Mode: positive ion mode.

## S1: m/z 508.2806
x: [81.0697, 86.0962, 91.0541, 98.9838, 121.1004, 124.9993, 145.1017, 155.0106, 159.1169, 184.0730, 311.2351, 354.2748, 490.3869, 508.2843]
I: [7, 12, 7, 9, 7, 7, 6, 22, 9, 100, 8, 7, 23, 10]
ann: ["C6H9+", "C5H12N+", "C7H7+", "H4O4P+", "C9H13+", "C2H6O4P+", "C11H13+", "C3H8O5P+", "C12H15+", "C5H15NO4P+", null, null, null, "C27H43NO6P+ (precursor)"]
Call: Ion formula probably C27H43NO6P+. This ion alone may not settle the call. Estimated probability 0.87. tR 360 s.

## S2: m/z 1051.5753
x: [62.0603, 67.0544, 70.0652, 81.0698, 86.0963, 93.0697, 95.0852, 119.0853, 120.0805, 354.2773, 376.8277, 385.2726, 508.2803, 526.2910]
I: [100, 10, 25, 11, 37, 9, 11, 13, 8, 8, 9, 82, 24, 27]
ann: ["C2H8NO+", "C5H7+", "C4H8N+", "C6H9+", "C5H12N+", "C7H9+", "C7H11+", "C9H11+", "C8H10N+", null, null, null, null, null]
Call: Ion formula probably C54H89N2O14P2+. Estimated probability 0.87. tR 361 s.

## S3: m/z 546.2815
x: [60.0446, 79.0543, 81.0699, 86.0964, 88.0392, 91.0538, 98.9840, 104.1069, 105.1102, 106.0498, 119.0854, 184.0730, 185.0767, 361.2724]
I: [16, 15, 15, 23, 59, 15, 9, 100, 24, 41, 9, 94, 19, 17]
ann: ["C2H6NO+", "C6H7+", "C6H9+", "C5H12N+", "C3H6NO2+", "C7H7+", null, "C5H14NO+", null, "C3H8NO3+", "C9H11+", null, null, "C23H37O3+ (CH9NNaO6P lost)"]
Call: Ion formula probably C24H46NNaO9P+. This ion alone may not settle the call. Estimated probability 0.60. tR 366 s.

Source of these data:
Sample origin: Mus musculus
Acquired on: Q Exactive
Preparation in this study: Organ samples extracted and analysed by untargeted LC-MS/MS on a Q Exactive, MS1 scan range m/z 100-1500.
Sample metadata: sex: female; material: brain
Title: ABX 3D Mouse Plates 22-28
